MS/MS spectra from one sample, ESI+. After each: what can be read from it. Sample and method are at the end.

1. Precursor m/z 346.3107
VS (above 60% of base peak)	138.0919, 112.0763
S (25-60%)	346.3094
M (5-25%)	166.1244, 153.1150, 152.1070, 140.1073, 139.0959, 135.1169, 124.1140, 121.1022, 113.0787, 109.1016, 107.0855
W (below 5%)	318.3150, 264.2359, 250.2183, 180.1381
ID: Likely formula C23H39NO ([M+H]+, ion C23H40NO+). Likely class: Piperidines. It comes off at 14.8 min.
Fragment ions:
- 346.3094 C23H40NO+ precursor
- 318.3150 C22H40N+
- 180.1381 C11H18NO+
- 166.1244 C10H16NO+
- 152.1070 C9H14NO+
- 140.1073 C8H14NO+
- 138.0919 C8H12NO+
- 135.1169 C10H15+
- 124.1140 C8H14N+
- 121.1022 C9H13+
- 112.0763 C6H10NO+
- 109.1016 C8H13+
- 107.0855 C8H11+

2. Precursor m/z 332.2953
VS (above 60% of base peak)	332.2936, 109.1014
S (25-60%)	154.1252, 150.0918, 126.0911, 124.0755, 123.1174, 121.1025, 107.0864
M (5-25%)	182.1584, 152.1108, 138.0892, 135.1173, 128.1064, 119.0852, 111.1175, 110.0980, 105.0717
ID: Candidate ion formulas, none certain: C22H38NO+, score 0.77. The first would be C22H37NO as [M+H]+. Under C22H38NO+: main product ions: 150.0918 C9H12NO+, 135.1173 C10H15+, 128.1064 C7H14NO+, 126.0911 C7H12NO+, 124.0755 C7H10NO+, 123.1174 C9H15+, 121.1025 C9H13+, 119.0852 C9H11+, 111.1175 C8H15+, 110.0980 C7H12N+, 109.1014 C8H13+, 107.0864 C8H11+, 105.0717 C8H9+. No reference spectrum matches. It comes off at 14.8 min.

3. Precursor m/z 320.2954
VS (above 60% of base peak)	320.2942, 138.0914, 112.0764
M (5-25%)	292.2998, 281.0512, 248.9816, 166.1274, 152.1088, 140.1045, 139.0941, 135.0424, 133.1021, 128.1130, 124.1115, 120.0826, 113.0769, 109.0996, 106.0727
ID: A weak lead: FA 16:2 amide of piperidine, C21H37NO, [M+H]+. It comes off at 14.8 min.
Fragment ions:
- 320.2942 C21H38NO+ precursor
- 292.2998 C20H38N+
- 152.1088 C9H14NO+
- 138.0914 C8H12NO+
- 133.1021 C10H13+
- 124.1115 C8H14N+
- 120.0826 C8H10N+
- 112.0764 C6H10NO+

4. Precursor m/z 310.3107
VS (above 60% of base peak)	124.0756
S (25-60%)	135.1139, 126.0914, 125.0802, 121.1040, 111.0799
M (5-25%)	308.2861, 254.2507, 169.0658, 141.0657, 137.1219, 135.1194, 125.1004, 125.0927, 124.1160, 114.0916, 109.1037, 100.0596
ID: Best ion formula, uncertain: C20H40NO+. It comes off at 14.9 min.

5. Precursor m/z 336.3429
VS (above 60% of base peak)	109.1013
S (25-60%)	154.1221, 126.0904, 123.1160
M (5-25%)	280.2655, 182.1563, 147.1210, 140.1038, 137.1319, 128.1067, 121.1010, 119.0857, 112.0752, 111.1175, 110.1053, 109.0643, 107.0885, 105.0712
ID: Small ions: 111.1175 C8H15+, 105.0712 C8H9+. No confident formula. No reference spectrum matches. It comes off at 14.9 min.

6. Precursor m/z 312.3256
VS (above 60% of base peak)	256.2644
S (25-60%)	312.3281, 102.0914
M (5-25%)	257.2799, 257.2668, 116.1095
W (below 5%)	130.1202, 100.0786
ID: Likely formula C20H41NO ([M+H]+, ion C20H42NO+). A better scan would help confirm this. It comes off at 15.1 min.
Chance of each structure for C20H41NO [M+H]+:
- Palmitamide, N-isobutyl-, CCCCCCCCCCCCCCCC(=O)NCC(C)C: 0.08
- N-butylhexadecanamide, CCCCCCCCCCCCCCCC(=O)NCCCC: 0.07
- none of these: 0.85
Fragment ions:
- 312.3281 C20H42NO+ precursor
- 256.2644 C16H34NO+
- 102.0914 C5H12NO+

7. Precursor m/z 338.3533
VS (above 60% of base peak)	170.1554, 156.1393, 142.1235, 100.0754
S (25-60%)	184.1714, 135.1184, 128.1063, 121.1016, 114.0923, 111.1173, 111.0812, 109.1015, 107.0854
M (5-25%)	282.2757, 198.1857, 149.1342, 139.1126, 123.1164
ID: Small ions: 135.1184 C10H15+, 111.1173 C8H15+. No confident formula. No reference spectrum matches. It comes off at 15.1 min.

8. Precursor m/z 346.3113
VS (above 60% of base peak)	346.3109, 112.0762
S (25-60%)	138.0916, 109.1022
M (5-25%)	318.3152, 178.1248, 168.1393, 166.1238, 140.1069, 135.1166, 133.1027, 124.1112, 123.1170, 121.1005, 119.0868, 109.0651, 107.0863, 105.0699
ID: Likely formula C23H39NO ([M+H]+, ion C23H40NO+). It comes off at 15.2 min.
Fragment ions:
- 346.3109 C23H40NO+ precursor
- 318.3152 C22H40N+
- 178.1248 C11H16NO+
- 168.1393 C10H18NO+
- 166.1238 C10H16NO+
- 140.1069 C8H14NO+
- 138.0916 C8H12NO+
- 135.1166 C10H15+
- 133.1027 C10H13+
- 123.1170 C9H15+
- 119.0868 C9H11+
- 112.0762 C6H10NO+
- 109.1022 C8H13+
- 109.0651 C7H9O+
- 107.0863 C8H11+
- 105.0699 C8H9+

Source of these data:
Sample origin: Piper nigrum
MS platform: Xevo G2 Q-Tof
Method: positive ion mode, C18, Xevo G2 Q-TOF
Material: plant fruit
Extract: methanol
Study: LC-MS/MS data from 337 Medicinal Plants listed in Korean Pharmacopeia
Accession: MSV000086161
